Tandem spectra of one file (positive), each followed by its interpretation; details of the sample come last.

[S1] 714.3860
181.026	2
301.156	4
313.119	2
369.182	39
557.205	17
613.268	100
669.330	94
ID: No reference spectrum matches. Ranked ion formulas (unconfirmed): C30H61NNaO16+ (100% of fragment height). Neutral losses: C2H7N to 669.330. RT = 26.1 min

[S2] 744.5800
97.101	7	C7H13+
111.117	5	C8H15+
117.091	11	C6H13O2+
131.070	7	C6H11O3+
133.085	100	C6H13O3+
177.111	31	C8H17O4+
184.073	20	C9H12O4+•
221.138	5	C10H21O5+
227.200	58	C14H27O2+
313.308	4	C20H41O2+
ID: Likely formula C38H78O12 ([M+NH4]+, ion C38H82NO12+). RT = 27.2 min.
Chance of each structure for C38H78O12 [M+NH4]+: CCCCCCCCCCCCCCCCOCCOCCOCCOCCOCCOCCOCCOCCOCCOCCOCCO, p=0.49; something else, p=0.51

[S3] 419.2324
123.080	4
251.046	35	C12H12O4P+
307.108	100	C16H20O4P+
363.171	87	C20H28O4P+ loss of C4H8
ID: Tentatively CC(C)(C)c1ccc(OP(=O)(O)Oc2ccccc2C(C)(C)C)c(C(C)(C)C)c1 or a related isomer (C24H35O4P, [M+H]+). RT = 20.3 min.
Chance of each structure for C24H35O4P [M+H]+: CC(C)(C)c1ccc(OP(=O)(O)Oc2ccccc2C(C)(C)C)c(C(C)(C)C)c1, p=0.11; CC(C)(C)c1ccc(OP(=O)(O)Oc2ccc(C(C)(C)C)cc2C(C)(C)C)cc1 (in silico), p=0.05; something else, p=0.84

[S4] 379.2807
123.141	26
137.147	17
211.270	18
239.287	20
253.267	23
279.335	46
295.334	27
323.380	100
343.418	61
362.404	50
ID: Ion formula probably C21H40NaO4+. Another ion of the same compound would help confirm this. RT = 27.1 min

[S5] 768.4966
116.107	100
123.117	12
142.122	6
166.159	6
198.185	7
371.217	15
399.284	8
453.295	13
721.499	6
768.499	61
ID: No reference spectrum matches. No formula scored well. Small ions: 166.159 C11H20N+, 142.122 C8H16NO+, 123.117 C9H15+, 116.107 C6H14NO+. RT = 22.6 min

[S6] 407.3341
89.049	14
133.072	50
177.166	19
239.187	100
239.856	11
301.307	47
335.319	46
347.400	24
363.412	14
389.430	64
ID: Ion formula probably C22H47O6+. A better scan would help confirm this. Much of the strong signal is not assigned to this ion. RT = 20.2 min

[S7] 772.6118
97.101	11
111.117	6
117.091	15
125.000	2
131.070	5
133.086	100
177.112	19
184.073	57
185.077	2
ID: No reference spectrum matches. No formula scored well. Small ions: 133.086 C6H13O3+, 117.091 C6H13O2+, 111.117 C8H15+, 97.101 C7H13+. Possible markers: 133.086 (polyethylene glycol unit). RT = 33.3 min

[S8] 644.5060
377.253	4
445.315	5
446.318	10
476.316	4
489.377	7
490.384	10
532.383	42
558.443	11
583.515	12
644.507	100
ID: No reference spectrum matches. Ranked ion formulas (unconfirmed): C36H70NO8+ (69% of fragment height). If right, neutral C36H69NO8, [M+H]+. Assuming C36H70NO8+: fragments: 532.383 C28H54NO8+, 489.377 C27H53O7+, 445.315 C24H45O7+, 377.253 C19H37O7+. RT = 23.5 min

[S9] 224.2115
121.064	27
125.107	36	C7H13N2+ loss of C6H13N
164.106	25
164.143	67	C11H18N+ loss of C2H8N2
165.054	62
167.154	100	C10H19N2+ loss of C3H7N
181.169	28	C11H21N2+ loss of C2H5N
182.153	49
207.185	33	C13H23N2+ loss of NH3
224.214	48	C13H26N3+ (precursor)
ID: Ion formula probably C13H26N3+. This spectrum alone may not be enough to confirm it. RT = 31.4 min

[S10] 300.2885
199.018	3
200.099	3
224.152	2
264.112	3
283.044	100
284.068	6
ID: Composition C18H38NO2+; not identified further. Much of the strong signal is not assigned to this ion. RT = 29.0 min

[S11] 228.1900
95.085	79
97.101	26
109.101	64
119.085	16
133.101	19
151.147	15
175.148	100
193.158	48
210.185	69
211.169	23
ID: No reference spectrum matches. No formula scored well. RT = 21.7 min

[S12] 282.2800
95.085	6	C7H11+
97.101	5	C7H13+
109.101	5	C8H13+
111.117	3	C8H15+
135.117	3	C10H15+
238.252	40	C16H32N+ loss of C2H4O
247.241	7	C18H31+ loss of H2O + NH3
254.284	7	C17H36N+ loss of CO
265.252	6	C18H33O+ loss of NH3
282.279	100	C18H36NO+ (precursor)
ID: Likely formula C18H35NO ([M+H]+, ion C18H36NO+). RT = 29.0 min

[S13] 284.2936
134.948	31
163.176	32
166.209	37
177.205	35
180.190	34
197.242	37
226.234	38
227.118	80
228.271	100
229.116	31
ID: Ion formula probably C18H38NO+. Much of the strong signal is not assigned to this ion. RT = 29.7 min

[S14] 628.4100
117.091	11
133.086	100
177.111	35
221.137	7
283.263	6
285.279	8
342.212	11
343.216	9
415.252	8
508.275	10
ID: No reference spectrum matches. No formula scored well. Small ions: 133.086 C6H13O3+, 117.091 C6H13O2+. Possible markers: 133.086 (polyethylene glycol unit). RT = 23.1 min

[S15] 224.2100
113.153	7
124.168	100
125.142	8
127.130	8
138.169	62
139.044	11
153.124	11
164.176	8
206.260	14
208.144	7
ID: Ion formula probably C13H26N3+. A better scan would help confirm this. Much of the strong signal is not assigned to this ion. RT = 29.1 min

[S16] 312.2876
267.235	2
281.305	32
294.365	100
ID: Ion formula probably C19H38NO2+. A better scan would help confirm this. Much of the strong signal is not assigned to this ion. RT = 21.8 min

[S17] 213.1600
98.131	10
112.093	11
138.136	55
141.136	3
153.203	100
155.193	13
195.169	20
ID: Composition C11H21N2O2+; not identified further. A better scan would help confirm this. Much of the strong signal is not assigned to this ion. RT = 23.2 min

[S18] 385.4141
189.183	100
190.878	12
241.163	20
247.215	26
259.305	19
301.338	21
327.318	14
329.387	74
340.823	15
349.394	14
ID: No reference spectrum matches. No formula scored well. Neutral losses: 2 H2O to 349.394. RT = 33.4 min

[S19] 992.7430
97.101	9	C7H13+
111.117	4	C8H15+
117.091	17	C6H13O2+
131.070	7	C6H11O3+
133.086	100	C6H13O3+
177.112	26	C8H17O4+
227.200	4
255.230	3
626.411	3
884.321	3
ID: Likely formula C50H102O17 ([M+NH4]+, ion C50H106NO17+). RT = 30.9 min.
Chance of each structure for C50H102O17 [M+NH4]+: CCCCCCCCCCCCCCCCCCOCCOCCOCCOCCOCCOCCOCCOCCOCCOCCOCCOCCOCCOCCOCCOCCO, p=0.50; CC(C)CCCCCCCCCCCCCCCOCCOCCOCCOCCOCCOCCOCCOCCOCCOCCOCCOCCOCCOCCOCCOCCO, p=0.05; something else, p=0.45

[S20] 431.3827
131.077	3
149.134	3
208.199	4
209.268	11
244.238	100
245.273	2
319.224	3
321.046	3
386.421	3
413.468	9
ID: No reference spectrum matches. Ranked ion formulas (unconfirmed): C24H51N2O4+ (31% of fragment height). RT = 27.6 min

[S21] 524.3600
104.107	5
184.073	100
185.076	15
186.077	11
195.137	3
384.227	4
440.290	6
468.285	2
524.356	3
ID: Composition C26H53NO7P+; not identified further. The selected precursor is its M+2 isotope peak. RT = 20.0 min

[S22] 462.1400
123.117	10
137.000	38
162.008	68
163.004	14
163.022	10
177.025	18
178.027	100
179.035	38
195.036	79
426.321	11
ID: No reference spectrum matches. No formula scored well. Small ions: 123.117 C9H15+. RT = 32.5 min

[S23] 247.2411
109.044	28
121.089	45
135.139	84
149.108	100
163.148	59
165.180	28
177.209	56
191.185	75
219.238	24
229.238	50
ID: Composition C18H31+; not identified further. A better scan would help confirm this. Much of the strong signal is not assigned to this ion. RT = 26.8 min

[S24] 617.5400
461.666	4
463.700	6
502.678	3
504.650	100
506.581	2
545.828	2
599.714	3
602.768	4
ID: Likely inorganic or metal-containing ion. RT = 20.7 min

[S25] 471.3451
109.101	46	C8H13+
119.085	44	C9H11+
123.117	31	C9H15+
163.148	44	C12H19+
165.163	67	C12H21+
205.158	33	C14H21O+
209.153	100	C13H21O2+
233.153	33	C15H21O2+
251.163	37	C15H23O3+
415.238	28
ID: Likely formula C30H46O4 ([M+H]+, ion C30H47O4+). RT = 33.9 min

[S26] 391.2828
95.085	51	C7H11+
97.101	39	C7H13+
109.101	100	C8H13+
111.116	49	C8H15+
123.116	82	C9H15+
137.096	43	C9H13O+
137.132	49	C10H17+
149.023	87	C8H5O3+
151.148	43	C11H19+
307.185	60
ID: Likely formula C24H38O4 ([M+H]+, ion C24H39O4+). RT = 27.3 min

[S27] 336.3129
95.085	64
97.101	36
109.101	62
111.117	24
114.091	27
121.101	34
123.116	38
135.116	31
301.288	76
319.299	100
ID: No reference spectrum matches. No formula scored well. Small ions: 135.116 C10H15+, 123.116 C9H15+, 121.101 C9H13+, 114.091 C6H12NO+, 111.117 C8H15+, 109.101 C8H13+, 97.101 C7H13+, 95.085 C7H11+. RT = 21.0 min

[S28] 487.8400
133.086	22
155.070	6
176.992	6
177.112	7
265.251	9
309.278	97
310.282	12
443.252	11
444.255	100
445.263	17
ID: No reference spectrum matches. No formula scored well. Small ions: 155.070 C8H11O3+, 133.086 C6H13O3+. Possible markers: 133.086 (polyethylene glycol unit). RT = 23.8 min

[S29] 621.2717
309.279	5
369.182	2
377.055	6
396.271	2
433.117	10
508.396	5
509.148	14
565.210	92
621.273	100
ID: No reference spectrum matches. Ranked ion formulas (unconfirmed): C32H47O8P2+ (90% of fragment height). Neutral losses: C4H8 to 565.210. RT = 22.4 min

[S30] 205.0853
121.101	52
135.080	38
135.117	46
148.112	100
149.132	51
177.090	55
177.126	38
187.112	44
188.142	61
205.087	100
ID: Ion formula probably C12H13O3+. This spectrum alone may not be enough to confirm it. RT = 33.7 min

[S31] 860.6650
97.101	9	C7H13+
111.116	5	C8H15+
117.091	17	C6H13O2+
125.132	2
131.070	6	C6H11O3+
133.085	100	C6H13O3+
175.096	3
177.111	24	C8H17O4+
184.073	7
773.504	13
ID: Tentatively CCCCCCCCCCCCCCCCCCOCCOCCOCCOCCOCCOCCOCCOCCOCCOCCOCCOCCOCCO or a related isomer (C44H90O14, [M+NH4]+). RT = 32.2 min.
Chance of each structure for C44H90O14 [M+NH4]+: CCCCCCCCCCCCCCCCCCOCCOCCOCCOCCOCCOCCOCCOCCOCCOCCOCCOCCOCCO, p=0.54; something else, p=0.46

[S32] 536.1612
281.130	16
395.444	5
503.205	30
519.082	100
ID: Likely siloxane background ion. A better scan would help confirm this. RT = 32.5 min

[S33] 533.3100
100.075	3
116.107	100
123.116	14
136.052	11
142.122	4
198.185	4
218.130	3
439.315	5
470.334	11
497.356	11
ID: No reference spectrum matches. No formula scored well. Small ions: 123.116 C9H15+, 116.107 C6H14NO+. RT = 21.9 min

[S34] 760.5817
184.168	100	C11H22NO+
281.112	6
283.257	5
429.322	4
431.325	5
504.468	4
505.361	11
575.722	16
742.836	8
743.679	6
ID: Probably PC 34:1, C42H82NO8P, as [M+H]+. RT = 27.2 min

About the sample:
Organism: Homo sapiens
MS platform: LTQ Orbitrap Velos
Study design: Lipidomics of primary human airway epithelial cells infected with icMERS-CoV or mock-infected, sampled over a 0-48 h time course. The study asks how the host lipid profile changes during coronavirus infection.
Treatment: icMERS-CoV infection
Material: primary human airway epithelial cells
Time: 36 h
Method: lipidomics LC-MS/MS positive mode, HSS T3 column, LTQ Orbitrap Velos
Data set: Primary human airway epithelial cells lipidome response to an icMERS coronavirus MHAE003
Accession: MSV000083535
